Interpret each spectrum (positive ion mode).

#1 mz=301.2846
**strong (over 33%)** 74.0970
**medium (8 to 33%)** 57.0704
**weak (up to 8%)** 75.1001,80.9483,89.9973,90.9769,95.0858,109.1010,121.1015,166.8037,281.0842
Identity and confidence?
Tentative formulas, best first: C17H37N2O2+ (67% of fragment height). Top candidate: [M+H]+ of C17H36N2O2. If C17H37N2O2+: fragments: 109.1010 C8H13+, 95.0858 C7H11+, 74.0970 C4H12N+, 57.0704 C4H9+. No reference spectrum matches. Retention time: 5.9 min.

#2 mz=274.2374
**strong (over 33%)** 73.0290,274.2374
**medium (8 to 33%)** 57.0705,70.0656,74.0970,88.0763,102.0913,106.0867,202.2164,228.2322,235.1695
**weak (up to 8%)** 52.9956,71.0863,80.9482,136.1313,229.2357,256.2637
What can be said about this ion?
Ion formula probably C15H32NO3+. Retention time: 5.9 min.
Peak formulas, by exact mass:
- 274.2374 precursor
- 228.2322 C14H30NO+ (loss of CH2O2)
- 202.2164 C12H28NO+ (loss of C3H4O2)
- 106.0867 C4H12NO2+
- 102.0913 C5H12NO+
- 88.0763 C4H10NO+
- 74.0970 C4H12N+
- 73.0290 C3H5O2+
- 71.0863 C5H11+
- 70.0656 C4H8N+
- 57.0705 C4H9+

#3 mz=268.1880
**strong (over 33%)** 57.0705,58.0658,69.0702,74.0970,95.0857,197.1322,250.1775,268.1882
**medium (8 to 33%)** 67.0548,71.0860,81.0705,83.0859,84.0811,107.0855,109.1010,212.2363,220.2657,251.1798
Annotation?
Losses from the precursor: H2O to 250.1775. Low-mass fragments fit 84.0811 C5H10N+, 83.0859 C6H11+, 74.0970 C4H12N+, 71.0860 C5H11+, 69.0702 C5H9+, 67.0548 C5H7+, 57.0705 C4H9+. No formula scored well. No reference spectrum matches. Retention time: 6.0 min.

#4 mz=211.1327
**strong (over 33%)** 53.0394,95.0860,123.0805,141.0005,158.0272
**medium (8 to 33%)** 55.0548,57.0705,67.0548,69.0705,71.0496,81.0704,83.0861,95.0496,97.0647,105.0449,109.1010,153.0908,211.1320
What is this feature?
Low-mass fragments fit 123.0805 C8H11O+, 109.1010 C8H13+, 97.0647 C6H9O+, 95.0860 C7H11+, 95.0496 C6H7O+, 83.0861 C6H11+, 81.0704 C6H9+, 71.0496 C4H7O+, 69.0705 C5H9+, 67.0548 C5H7+, 57.0705 C4H9+, 55.0548 C4H7+. No formula scored well. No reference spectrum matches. Retention time: 6.1 min.

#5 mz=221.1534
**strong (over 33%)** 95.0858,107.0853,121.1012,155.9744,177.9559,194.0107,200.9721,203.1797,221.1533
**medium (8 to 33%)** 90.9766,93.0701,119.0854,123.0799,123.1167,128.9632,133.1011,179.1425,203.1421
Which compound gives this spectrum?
The ion is C14H21O2+. Retention time: 6.1 min.

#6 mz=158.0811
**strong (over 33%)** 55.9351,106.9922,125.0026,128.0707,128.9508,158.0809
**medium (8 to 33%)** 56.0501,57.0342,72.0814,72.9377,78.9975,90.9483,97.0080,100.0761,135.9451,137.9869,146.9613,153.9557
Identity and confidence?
The ion is C7H12NO3+. Possibly formed in the source. Some main peaks are unassigned, so the spectrum may be mixed. Retention time: 6.2 min.

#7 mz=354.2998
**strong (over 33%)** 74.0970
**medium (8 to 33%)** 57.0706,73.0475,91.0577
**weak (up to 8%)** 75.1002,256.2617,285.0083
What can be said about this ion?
Ion formula probably C21H40NO3+. This ion alone may not settle the call. Retention time: 6.3 min.
Peak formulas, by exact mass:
- 74.0970 C4H12N+
- 57.0706 C4H9+

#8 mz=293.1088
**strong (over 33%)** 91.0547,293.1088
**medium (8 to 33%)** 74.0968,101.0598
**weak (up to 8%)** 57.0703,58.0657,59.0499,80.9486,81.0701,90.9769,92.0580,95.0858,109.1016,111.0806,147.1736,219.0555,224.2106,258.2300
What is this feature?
Likely Benzyldiphenylphosphine oxide, O=P(Cc1ccccc1)(c1ccccc1)c1ccccc1 (C19H17OP, [M+H]+). Retention time: 6.4 min.

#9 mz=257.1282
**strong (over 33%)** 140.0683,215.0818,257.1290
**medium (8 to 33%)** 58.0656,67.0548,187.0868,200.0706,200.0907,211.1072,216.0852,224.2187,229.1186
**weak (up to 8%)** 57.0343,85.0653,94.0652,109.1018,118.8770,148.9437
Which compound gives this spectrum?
The ion is C15H17N2O2+. Retention time: 6.6 min.
Peak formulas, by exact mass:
- 257.1290 precursor
- 215.0818 C12H11N2O2+ (loss of C3H6)
- 200.0706 C12H10NO2+ (loss of C3H7N)
- 187.0868 C11H11N2O+ (loss of C4H6O)
- 109.1018 C8H13+
- 94.0652 C6H8N+
- 85.0653 C5H9O+
- 67.0548 C5H7+
- 58.0656 C3H8N+
- 57.0343 C3H5O+

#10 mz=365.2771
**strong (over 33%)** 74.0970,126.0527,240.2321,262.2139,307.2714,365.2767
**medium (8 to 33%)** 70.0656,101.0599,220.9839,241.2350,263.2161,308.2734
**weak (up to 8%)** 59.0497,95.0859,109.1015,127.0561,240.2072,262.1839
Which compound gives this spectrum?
Likely Lauramidopropyl betaine, CCCCCCCCCCCC(=O)NCCC[N+](C)(C)CC(=O)[O-] or a close isomer (C19H38N2O3, [M+Na]+). Retention time: 6.6 min.
Structure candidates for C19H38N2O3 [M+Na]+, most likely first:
- Lauramidopropyl betaine, CCCCCCCCCCCC(=O)NCCC[N+](C)(C)CC(=O)[O-] 0.90
- other 0.10
Peak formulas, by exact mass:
- 365.2767 precursor
- 262.2139 C15H29NNaO+
- 240.2321 C15H30NO+
- 126.0527 C4H9NNaO2+
- 109.1015 C8H13+
- 101.0599 C5H9O2+
- 95.0859 C7H11+
- 74.0970 C4H12N+
- 70.0656 C4H8N+
- 59.0497 C3H7O+

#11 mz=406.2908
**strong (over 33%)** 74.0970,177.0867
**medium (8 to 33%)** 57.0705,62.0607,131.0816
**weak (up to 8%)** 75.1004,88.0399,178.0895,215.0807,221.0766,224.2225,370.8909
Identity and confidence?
Low-mass fragments fit 131.0816 C5H11N2O2+, 74.0970 C4H12N+, 62.0607 C2H8NO+. No formula scored well. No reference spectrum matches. Retention time: 6.6 min.

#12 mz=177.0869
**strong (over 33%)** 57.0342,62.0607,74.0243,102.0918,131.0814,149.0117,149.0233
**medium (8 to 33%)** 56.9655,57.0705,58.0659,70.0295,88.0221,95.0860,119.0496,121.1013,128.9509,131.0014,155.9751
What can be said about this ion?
C6H13N2O4+; most likely C6H12N2O4 as [M+H]+. No structure assigned. Retention time: 6.6 min.
Peak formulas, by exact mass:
- 131.0814 C5H11N2O2+ (loss of CH2O2)
- 102.0918 C5H12NO+ (loss of CHNO3)
- 74.0243 C2H4NO2+
- 70.0295 C3H4NO+
- 62.0607 C2H8NO+
- 58.0659 C3H8N+
- 57.0705 C4H9+
- 57.0342 C3H5O+

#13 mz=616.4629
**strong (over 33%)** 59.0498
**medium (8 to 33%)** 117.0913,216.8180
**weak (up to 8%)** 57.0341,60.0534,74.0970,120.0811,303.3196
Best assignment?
Likely PPG (10), CC(O)COC(C)COC(C)COC(C)COC(C)COC(C)COC(C)COC(C)COC(C)COC(C)CO (C30H62O11, [M+NH4]+). Likely class: Organooxygen compounds. Retention time: 6.6 min.
Structure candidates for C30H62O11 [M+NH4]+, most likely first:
- PPG (10), CC(O)COC(C)COC(C)COC(C)COC(C)COC(C)COC(C)COC(C)COC(C)COC(C)CO 0.78
- CC(O)COC(C)COC(C)COC(C)COC(C)COCC(C)OCC(C)OCC(C)OCC(C)OCC(C)O 0.06
- other 0.16
Peak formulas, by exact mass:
- 117.0913 C6H13O2+
- 59.0498 C3H7O+
- 57.0341 C3H5O+

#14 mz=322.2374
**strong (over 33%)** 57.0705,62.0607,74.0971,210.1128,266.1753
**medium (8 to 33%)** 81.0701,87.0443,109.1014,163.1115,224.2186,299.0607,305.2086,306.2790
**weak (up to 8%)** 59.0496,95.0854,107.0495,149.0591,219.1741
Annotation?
C19H32NO3+; most likely C19H31NO3 as [M+H]+. No structure assigned. Retention time: 6.8 min.
Structure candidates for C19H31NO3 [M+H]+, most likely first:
- CC(C)(C)c1cc(CCC(=O)NCCO)cc(C(C)(C)C)c1O 0.38
- CC(C)(C)c1cc(CCC(=O)OCCN)cc(C(C)(C)C)c1O (in silico) 0.08
- other 0.54
Peak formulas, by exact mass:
- 266.1753 C15H24NO3+ (loss of C4H8)
- 219.1741 C15H23O+
- 210.1128 C11H16NO3+
- 163.1115 C11H15O+
- 109.1014 C8H13+
- 107.0495 C7H7O+
- 95.0854 C7H11+
- 87.0443 C4H7O2+
- 81.0701 C6H9+
- 74.0971 C4H12N+
- 62.0607 C2H8NO+
- 59.0496 C3H7O+
- 57.0705 C4H9+

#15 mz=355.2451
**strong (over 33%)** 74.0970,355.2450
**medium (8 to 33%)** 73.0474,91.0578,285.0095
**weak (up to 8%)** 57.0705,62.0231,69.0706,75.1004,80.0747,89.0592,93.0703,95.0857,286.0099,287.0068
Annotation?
Low-mass fragments fit 95.0857 C7H11+, 93.0703 C7H9+, 74.0970 C4H12N+, 57.0705 C4H9+. No formula scored well. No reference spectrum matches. Retention time: 6.8 min.

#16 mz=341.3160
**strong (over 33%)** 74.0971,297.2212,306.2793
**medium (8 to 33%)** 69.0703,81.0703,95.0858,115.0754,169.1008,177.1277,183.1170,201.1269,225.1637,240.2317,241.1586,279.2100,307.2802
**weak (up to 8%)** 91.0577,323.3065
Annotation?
Ion formula probably C20H41N2O2+. Retention time: 6.8 min.
Peak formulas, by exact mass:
- 323.3065 C20H39N2O+ (loss of H2O)
- 306.2793 C20H36NO+ (loss of H2O + NH3)
- 177.1277 C12H17O+
- 115.0754 C6H11O2+
- 95.0858 C7H11+
- 81.0703 C6H9+
- 74.0971 C4H12N+
- 69.0703 C5H9+

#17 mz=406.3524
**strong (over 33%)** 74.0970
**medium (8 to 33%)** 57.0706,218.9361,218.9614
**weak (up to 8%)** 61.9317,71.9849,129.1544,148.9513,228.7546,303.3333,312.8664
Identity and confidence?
Low-mass fragments fit 74.0970 C4H12N+. Tentative formulas, best first: C22H48NO5+ (36% of fragment height). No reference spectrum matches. Retention time: 6.8 min.

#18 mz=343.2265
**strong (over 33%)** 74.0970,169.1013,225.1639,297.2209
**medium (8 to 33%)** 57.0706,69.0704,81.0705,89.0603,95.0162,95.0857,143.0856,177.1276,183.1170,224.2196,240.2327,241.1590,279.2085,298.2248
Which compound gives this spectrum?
The ion is C22H31O3+. Retention time: 6.8 min.

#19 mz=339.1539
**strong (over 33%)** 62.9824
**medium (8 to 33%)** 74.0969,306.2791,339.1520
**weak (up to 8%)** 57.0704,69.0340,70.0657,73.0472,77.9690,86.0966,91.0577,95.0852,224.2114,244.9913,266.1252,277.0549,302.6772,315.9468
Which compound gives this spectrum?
Low-mass fragments fit 86.0966 C5H12N+, 74.0969 C4H12N+, 57.0704 C4H9+. No formula scored well. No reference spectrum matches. Retention time: 6.9 min.

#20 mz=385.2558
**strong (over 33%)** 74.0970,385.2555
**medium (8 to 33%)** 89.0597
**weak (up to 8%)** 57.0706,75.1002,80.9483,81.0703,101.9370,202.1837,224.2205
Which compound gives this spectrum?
Low-mass fragments fit 89.0597 C4H9O2+, 81.0703 C6H9+, 74.0970 C4H12N+. No formula scored well. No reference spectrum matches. Retention time: 6.9 min.

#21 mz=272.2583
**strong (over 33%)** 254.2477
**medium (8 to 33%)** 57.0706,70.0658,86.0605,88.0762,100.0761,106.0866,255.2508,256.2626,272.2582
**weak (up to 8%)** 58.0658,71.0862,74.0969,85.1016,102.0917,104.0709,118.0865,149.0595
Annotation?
C16H34NO2+; most likely C16H33NO2 as [M+H]+. No structure assigned. Retention time: 7.1 min.
Structure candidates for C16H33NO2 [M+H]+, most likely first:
- CCCCCCCCCCCCN1CCOC(O)C1 (in silico) 0.11
- other 0.89
Peak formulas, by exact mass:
- 272.2582 precursor
- 254.2477 C16H32NO+ (loss of H2O)
- 106.0866 C4H12NO2+
- 100.0761 C5H10NO+
- 88.0762 C4H10NO+
- 86.0605 C4H8NO+
- 71.0862 C5H11+
- 70.0658 C4H8N+
- 58.0658 C3H8N+
- 57.0706 C4H9+

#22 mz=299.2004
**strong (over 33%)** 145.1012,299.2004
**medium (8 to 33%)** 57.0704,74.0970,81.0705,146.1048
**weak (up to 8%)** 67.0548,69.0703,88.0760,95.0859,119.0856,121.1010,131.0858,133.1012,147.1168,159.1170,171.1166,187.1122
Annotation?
The ion is C20H27O2+. Retention time: 7.2 min.
Structure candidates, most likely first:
- CC(C)(O)c1ccc2c(c1)CCC1C(C)(C(=O)O)CCCC21C as [M+H-H2O]+ 0.30
- C=C(C)c1ccc2c(c1)CCC1C(C)(C(=O)O)CCCC21C as [M+H]+ 0.13
- C=CCc1ccc2c(c1)CCC1C(C)(C(=O)O)CCCC21C as [M+H]+ 0.07
- C=Cc1c(C)ccc2c1CCC1C(C)(C(=O)O)CCCC21C as [M+H]+ (in silico) 0.04
- other 0.46
Peak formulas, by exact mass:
- 299.2004 precursor
- 187.1122 C13H15O+
- 171.1166 C13H15+
- 159.1170 C12H15+
- 147.1168 C11H15+
- 145.1012 C11H13+
- 133.1012 C10H13+
- 131.0858 C10H11+
- 121.1010 C9H13+
- 119.0856 C9H11+
- 95.0859 C7H11+
- 81.0705 C6H9+
- 69.0703 C5H9+
- 67.0548 C5H7+
- 57.0704 C4H9+

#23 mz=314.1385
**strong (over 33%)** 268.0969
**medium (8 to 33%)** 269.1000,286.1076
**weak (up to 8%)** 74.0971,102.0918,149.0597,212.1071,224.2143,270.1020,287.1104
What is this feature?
Likely Coumarin 314, CCOC(=O)c1cc2cc3c4c(c2oc1=O)CCCN4CCC3 or a close isomer (C18H19NO4, [M+H]+). Retention time: 7.3 min.
Structure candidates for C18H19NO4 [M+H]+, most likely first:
- Coumarin 314, CCOC(=O)c1cc2cc3c4c(c2oc1=O)CCCN4CCC3 0.46
- other 0.54
Peak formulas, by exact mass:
- 286.1076 C16H16NO4+ (loss of C2H4)
- 268.0969 C16H14NO3+ (loss of C2H6O)
- 74.0971 C4H12N+

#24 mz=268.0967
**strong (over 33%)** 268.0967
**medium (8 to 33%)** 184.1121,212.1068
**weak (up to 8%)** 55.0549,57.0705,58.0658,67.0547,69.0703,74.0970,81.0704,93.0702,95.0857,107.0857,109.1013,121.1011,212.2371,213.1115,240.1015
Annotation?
Ion formula probably C16H14NO3+. Retention time: 7.3 min.
Structure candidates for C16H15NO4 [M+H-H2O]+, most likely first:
- Coumarin 343, O=C(O)c1cc2cc3c4c(c2oc1=O)CCCN4CCC3 0.30
- other 0.70
Peak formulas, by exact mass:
- 268.0967 precursor
- 212.1068 C14H14NO+ (loss of C2O2)
- 184.1121 C13H14N+ (loss of C3O3)
- 93.0702 C7H9+
- 81.0704 C6H9+
- 67.0547 C5H7+
- 55.0549 C4H7+

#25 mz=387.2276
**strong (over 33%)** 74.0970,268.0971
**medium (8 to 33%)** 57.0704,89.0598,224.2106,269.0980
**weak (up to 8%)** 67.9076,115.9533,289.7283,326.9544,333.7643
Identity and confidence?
C22H31N2O4+; most likely C22H30N2O4 as [M+H]+. No structure assigned. Retention time: 7.3 min.
Peak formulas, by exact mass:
- 74.0970 C4H12N+
- 57.0704 C4H9+

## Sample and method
Source given for the study: environmental samples
Instrument: Q Exactive HF
Preparation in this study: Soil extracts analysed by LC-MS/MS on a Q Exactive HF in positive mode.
Material: forest soil
Setting: forest
Method: positive mode LC-MS/MS, Q Exactive HF
Dataset: Tuebingen Forest Soil Meta-Metabolome
Accession: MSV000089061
